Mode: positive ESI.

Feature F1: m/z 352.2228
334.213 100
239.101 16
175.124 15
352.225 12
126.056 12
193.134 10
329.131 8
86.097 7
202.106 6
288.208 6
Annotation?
Likely formula C18H29N3O4 ([M+H]+, ion C18H30N3O4+). Elutes at 525 s.

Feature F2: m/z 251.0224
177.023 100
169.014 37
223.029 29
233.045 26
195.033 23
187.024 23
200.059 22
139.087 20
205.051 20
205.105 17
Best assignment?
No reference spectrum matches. Candidate ion formulas, none certain: C8H11O7S+ (score 0.23, explains 43%). Losses from the precursor: CO to 223.029, C2H2O3 to 177.023. Elutes at 525 s.

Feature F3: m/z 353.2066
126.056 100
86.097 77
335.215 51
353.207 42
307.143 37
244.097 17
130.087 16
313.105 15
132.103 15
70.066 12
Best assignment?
Ion formula probably C18H29N2O5+. Confidence 0.57. Elutes at 526 s.
Peak formulas, by exact mass: 70.066 C4H8N+; 86.097 C5H12N+; 126.056 C6H8NO2+; 130.087 C6H12NO2+; 132.103 C6H14NO2+; 307.143 C16H21NO5+•; 353.207 C18H29N2O5+ precursor

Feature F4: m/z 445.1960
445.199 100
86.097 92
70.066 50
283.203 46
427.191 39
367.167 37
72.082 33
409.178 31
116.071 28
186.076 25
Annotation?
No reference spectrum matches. Formula: undetermined. Losses from the precursor: 2 H2O to 409.178. Fragments with one fitting formula: 116.071 C5H10NO2+, 86.097 C5H12N+, 72.082 C4H10N+, 70.066 C4H8N+. Often a marker: 86.097 (leucine or isoleucine immonium), 70.066 (proline immonium); isomers are possible. Elutes at 525 s.

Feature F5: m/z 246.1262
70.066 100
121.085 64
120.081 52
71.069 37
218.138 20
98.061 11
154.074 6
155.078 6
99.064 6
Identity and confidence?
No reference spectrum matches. Formula: undetermined. Fragments with one fitting formula: 120.081 C8H10N+, 98.061 C5H8NO+, 70.066 C4H8N+. Often a marker: 120.081 (phenylalanine immonium), 70.066 (proline immonium); isomers are possible. Elutes at 525 s.

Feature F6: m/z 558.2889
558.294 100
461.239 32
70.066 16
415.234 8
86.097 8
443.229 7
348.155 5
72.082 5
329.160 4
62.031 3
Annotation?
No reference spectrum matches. Formula: undetermined. Fragments with one fitting formula: 86.097 C5H12N+, 72.082 C4H10N+, 70.066 C4H8N+. Often a marker: 86.097 (leucine or isoleucine immonium), 70.066 (proline immonium); isomers are possible. Elutes at 523 s.

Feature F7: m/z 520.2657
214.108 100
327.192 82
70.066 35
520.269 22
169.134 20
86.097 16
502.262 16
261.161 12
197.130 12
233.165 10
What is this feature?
Likely formula C26H37N3O8 ([M+H]+, ion C26H38N3O8+). Confidence 0.81. Elutes at 525 s.
Peak formulas, by exact mass: 70.066 C4H8N+; 86.097 C5H12N+; 169.134 C9H17N2O+; 197.130 C10H17N2O2+; 214.108 C10H16NO4+; 233.165 C14H21N2O+; 261.161 C15H21N2O2+; 327.192 C16H27N2O5+; 520.269 C26H38N3O8+ precursor

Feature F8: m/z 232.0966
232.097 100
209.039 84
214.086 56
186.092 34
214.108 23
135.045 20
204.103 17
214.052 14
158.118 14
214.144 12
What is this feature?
Ion formula probably C13H14NO3+. Confidence 0.52. Elutes at 523 s.
Peak formulas, by exact mass: 135.045 C8H7O2+; 186.092 C12H12NO+; 204.103 C12H14NO2+; 214.086 C13H12NO2+; 232.097 C13H14NO3+ precursor

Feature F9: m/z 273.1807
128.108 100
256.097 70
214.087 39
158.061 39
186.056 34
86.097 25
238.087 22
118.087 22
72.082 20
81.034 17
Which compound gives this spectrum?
Likely formula C13H24N2O4 ([M+H]+, ion C13H25N2O4+). Elutes at 525 s.

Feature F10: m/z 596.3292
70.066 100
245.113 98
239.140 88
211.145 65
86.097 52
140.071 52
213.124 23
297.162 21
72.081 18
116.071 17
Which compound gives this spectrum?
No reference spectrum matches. Formula: undetermined. Fragments with one fitting formula: 140.071 C7H10NO2+, 116.071 C5H10NO2+, 86.097 C5H12N+, 72.081 C4H10N+, 70.066 C4H8N+. Often a marker: 86.097 (leucine or isoleucine immonium), 70.066 (proline immonium); isomers are possible. Elutes at 524 s.

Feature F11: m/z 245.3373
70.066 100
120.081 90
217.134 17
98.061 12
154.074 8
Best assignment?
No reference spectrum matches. Formula: undetermined. Elutes at 525 s.

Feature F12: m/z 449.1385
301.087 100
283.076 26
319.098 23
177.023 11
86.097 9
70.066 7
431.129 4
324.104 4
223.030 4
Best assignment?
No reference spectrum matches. Candidate ion formulas, none certain: C21H25N2O7S+ (score 0.12, explains 90%). Fragments with one fitting formula: 86.097 C5H12N+, 70.066 C4H8N+. Elutes at 525 s.

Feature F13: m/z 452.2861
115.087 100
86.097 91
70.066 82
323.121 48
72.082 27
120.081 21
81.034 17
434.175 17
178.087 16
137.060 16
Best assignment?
Ion formula probably C22H38N5O5+. Confidence 0.84. Elutes at 524 s.
Peak formulas, by exact mass: 70.066 C4H8N+; 72.082 C4H10N+; 81.034 C5H5O+; 86.097 C5H12N+; 115.087 C5H11N2O+; 120.081 C8H10N+; 137.060 C8H9O2+; 178.087 C10H12NO2+

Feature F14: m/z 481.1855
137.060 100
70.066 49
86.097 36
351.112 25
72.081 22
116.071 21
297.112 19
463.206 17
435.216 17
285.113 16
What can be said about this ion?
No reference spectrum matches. Formula: undetermined. Fragments with one fitting formula: 116.071 C5H10NO2+, 86.097 C5H12N+, 72.081 C4H10N+, 70.066 C4H8N+. Often a marker: 86.097 (leucine or isoleucine immonium), 70.066 (proline immonium); isomers are possible. Elutes at 524 s.

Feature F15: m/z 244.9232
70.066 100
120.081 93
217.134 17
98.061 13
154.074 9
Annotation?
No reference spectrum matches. Formula: undetermined. Elutes at 525 s.

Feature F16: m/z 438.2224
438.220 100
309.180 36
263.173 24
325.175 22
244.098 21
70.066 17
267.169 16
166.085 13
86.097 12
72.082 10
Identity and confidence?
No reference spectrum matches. Formula: undetermined. Fragments with one fitting formula: 86.097 C5H12N+, 72.082 C4H10N+, 70.066 C4H8N+. Often a marker: 86.097 (leucine or isoleucine immonium), 70.066 (proline immonium); isomers are possible. Elutes at 526 s.

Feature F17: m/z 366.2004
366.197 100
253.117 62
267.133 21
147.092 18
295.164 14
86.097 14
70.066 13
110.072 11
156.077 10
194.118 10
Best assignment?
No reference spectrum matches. Formula: undetermined. Fragments with one fitting formula: 156.077 C6H10N3O2+, 147.092 C9H11N2+, 110.072 C5H8N3+, 70.066 C4H8N+. Often a marker: 110.072 (histidine immonium), 70.066 (proline immonium); isomers are possible. Elutes at 524 s.

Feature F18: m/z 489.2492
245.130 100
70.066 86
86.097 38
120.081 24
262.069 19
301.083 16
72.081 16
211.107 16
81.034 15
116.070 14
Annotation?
The ion at 245.130 would be the monomer if this is a proton-bound dimer. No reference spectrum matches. Formula: undetermined. Fragments with one fitting formula: 120.081 C8H10N+, 86.097 C5H12N+, 81.034 C5H5O+, 72.081 C4H10N+, 70.066 C4H8N+. Often a marker: 120.081 (phenylalanine immonium), 86.097 (leucine or isoleucine immonium), 70.066 (proline immonium); isomers are possible. Elutes at 526 s.

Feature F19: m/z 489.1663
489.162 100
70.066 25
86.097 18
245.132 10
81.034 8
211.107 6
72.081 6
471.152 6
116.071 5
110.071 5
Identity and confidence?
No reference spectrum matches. Formula: undetermined. Fragments with one fitting formula: 116.071 C5H10NO2+, 86.097 C5H12N+, 81.034 C5H5O+, 72.081 C4H10N+, 70.066 C4H8N+. Often a marker: 86.097 (leucine or isoleucine immonium), 70.066 (proline immonium); isomers are possible. Elutes at 524 s.

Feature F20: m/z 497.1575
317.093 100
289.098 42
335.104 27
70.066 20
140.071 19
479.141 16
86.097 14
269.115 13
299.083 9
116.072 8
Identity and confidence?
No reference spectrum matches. Formula: undetermined. Fragments with one fitting formula: 140.071 C7H10NO2+, 116.072 C5H10NO2+, 86.097 C5H12N+, 70.066 C4H8N+. Often a marker: 70.066 (proline immonium); isomers are possible. Elutes at 524 s.

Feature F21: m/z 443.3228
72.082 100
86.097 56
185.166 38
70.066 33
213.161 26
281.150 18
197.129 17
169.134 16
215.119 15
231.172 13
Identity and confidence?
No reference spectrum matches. Candidate ion formulas, none certain: C22H43N4O5+ (score 0.31, explains 83%). Fragments with one fitting formula: 86.097 C5H12N+, 72.082 C4H10N+, 70.066 C4H8N+. Often a marker: 86.097 (leucine or isoleucine immonium), 70.066 (proline immonium); isomers are possible. Elutes at 524 s.

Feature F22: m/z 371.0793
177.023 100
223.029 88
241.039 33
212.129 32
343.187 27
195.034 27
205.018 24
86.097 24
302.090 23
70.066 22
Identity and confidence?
Ion formula probably C19H16ClN2O4+. Confidence 0.68. Elutes at 525 s.
Peak formulas, by exact mass: 70.066 C4H8N+; 177.023 C9H6ClN2+; 195.034 C9H8ClN2O+; 205.018 C10H6ClN2O+; 223.029 C10H8ClN2O2+; 241.039 C10H10ClN2O3+

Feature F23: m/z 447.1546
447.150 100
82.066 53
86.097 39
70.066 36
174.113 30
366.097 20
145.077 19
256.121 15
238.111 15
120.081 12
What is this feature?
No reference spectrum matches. Candidate ion formulas, none certain: C25H23N2O6+ (score 0.85, explains 91%); C17H27N4O8S+ (score 0.11, explains 97%). Top candidate: [M+H]+ of C25H22N2O6. Under C25H23N2O6+: assigned ions: 145.077 C9H9N2+, 120.081 C8H10N+, 86.097 C5H12N+, 82.066 C5H8N+, 70.066 C4H8N+. Elutes at 524 s.

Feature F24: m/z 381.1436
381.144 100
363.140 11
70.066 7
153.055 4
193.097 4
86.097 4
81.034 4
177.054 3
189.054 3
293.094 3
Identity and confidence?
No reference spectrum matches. Formula: undetermined. Fragments with one fitting formula: 153.055 C8H9O3+, 86.097 C5H12N+, 81.034 C5H5O+, 70.066 C4H8N+. Often a marker: 86.097 (leucine or isoleucine immonium), 70.066 (proline immonium); isomers are possible. Elutes at 524 s.

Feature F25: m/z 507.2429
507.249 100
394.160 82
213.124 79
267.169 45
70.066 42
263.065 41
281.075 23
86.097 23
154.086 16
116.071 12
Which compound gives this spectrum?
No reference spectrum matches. Formula: undetermined. Fragments with one fitting formula: 116.071 C5H10NO2+, 86.097 C5H12N+, 70.066 C4H8N+. Often a marker: 86.097 (leucine or isoleucine immonium), 70.066 (proline immonium); isomers are possible. Elutes at 524 s.

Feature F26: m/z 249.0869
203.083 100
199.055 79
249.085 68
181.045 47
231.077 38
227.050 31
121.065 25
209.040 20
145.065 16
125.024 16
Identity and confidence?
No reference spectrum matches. Formula: undetermined. Losses from the precursor: H2O to 231.077, CH2O2 to 203.083. Fragments with one fitting formula: 125.024 C6H5O3+, 121.065 C8H9O+. Elutes at 524 s.

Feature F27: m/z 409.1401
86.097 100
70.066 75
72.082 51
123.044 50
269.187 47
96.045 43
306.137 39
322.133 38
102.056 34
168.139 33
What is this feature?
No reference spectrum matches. Formula: undetermined. Fragments with one fitting formula: 168.139 C10H18NO+, 123.044 C7H7O2+, 102.056 C4H8NO2+, 96.045 C5H6NO+, 86.097 C5H12N+, 72.082 C4H10N+, 70.066 C4H8N+. Often a marker: 86.097 (leucine or isoleucine immonium), 70.066 (proline immonium); isomers are possible. Elutes at 523 s.

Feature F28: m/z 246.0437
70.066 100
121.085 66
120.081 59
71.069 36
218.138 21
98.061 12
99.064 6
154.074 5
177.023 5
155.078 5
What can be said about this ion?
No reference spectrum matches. Formula: undetermined. Fragments with one fitting formula: 120.081 C8H10N+, 98.061 C5H8NO+, 70.066 C4H8N+. Often a marker: 120.081 (phenylalanine immonium), 70.066 (proline immonium); isomers are possible. Elutes at 524 s.

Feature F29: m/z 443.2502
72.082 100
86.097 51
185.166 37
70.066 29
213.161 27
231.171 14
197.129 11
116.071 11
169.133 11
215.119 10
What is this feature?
Ion formula probably C20H35N4O7+. Confidence 0.56. Elutes at 524 s.
Peak formulas, by exact mass: 70.066 C4H8N+; 72.082 C4H10N+; 86.097 C5H12N+; 116.071 C5H10NO2+; 185.166 C10H21N2O+; 197.129 C10H17N2O2+; 213.161 C11H21N2O2+; 215.119 C13H15N2O+; 231.171 C11H23N2O3+

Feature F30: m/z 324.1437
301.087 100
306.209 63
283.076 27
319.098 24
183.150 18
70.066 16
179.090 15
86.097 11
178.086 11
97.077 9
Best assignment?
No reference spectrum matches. Formula: undetermined. Losses from the precursor: C6H10O4 to 178.086. Fragments with one fitting formula: 97.077 C5H9N2+, 86.097 C5H12N+, 70.066 C4H8N+. Often a marker: 70.066 (proline immonium); isomers are possible. Elutes at 526 s.

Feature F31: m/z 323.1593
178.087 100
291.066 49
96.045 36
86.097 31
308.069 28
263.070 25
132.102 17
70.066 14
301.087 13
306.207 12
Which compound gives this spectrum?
Ion formula probably C16H23N2O5+. The call may need more than this one scan. Confidence 0.71. Elutes at 524 s.
Peak formulas, by exact mass: 70.066 C4H8N+; 86.097 C5H12N+; 96.045 C5H6NO+; 132.102 C6H14NO2+; 178.087 C10H12NO2+

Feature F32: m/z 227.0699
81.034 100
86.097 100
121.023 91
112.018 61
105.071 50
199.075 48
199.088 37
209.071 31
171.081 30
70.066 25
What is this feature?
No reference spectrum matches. Formula: undetermined. Fragments with one fitting formula: 105.071 C8H9+, 86.097 C5H12N+, 81.034 C5H5O+, 70.066 C4H8N+. Often a marker: 86.097 (leucine or isoleucine immonium), 70.066 (proline immonium); isomers are possible. Elutes at 526 s.

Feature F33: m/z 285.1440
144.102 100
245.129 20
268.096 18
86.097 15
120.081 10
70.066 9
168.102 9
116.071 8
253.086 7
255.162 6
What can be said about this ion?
Ion formula probably C13H21N2O5+. Likely class: Carboxylic acids and derivatives. Confidence 0.54. Elutes at 523 s.
Peak formulas, by exact mass: 70.066 C4H8N+; 86.097 C5H12N+; 116.071 C5H10NO2+; 120.081 C8H10N+; 144.102 C7H14NO2+; 168.102 C9H14NO2+

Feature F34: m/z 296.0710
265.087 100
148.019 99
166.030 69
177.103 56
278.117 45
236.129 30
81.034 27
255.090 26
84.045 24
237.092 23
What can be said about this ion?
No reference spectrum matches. Formula: undetermined. Fragments with one fitting formula: 84.045 C4H6NO+, 81.034 C5H5O+. Often a marker: 84.045 (glutamate or glutamine fragment); isomers are possible. Elutes at 523 s.

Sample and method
Source given for the study: cereal vinegar sediment (food)
Instrument: Q Exactive HF-X
Method: positive mode, HSS T3, Q Exactive HF-X
Material: cereal vinegar sediment
Extract: 80% methanol
Project: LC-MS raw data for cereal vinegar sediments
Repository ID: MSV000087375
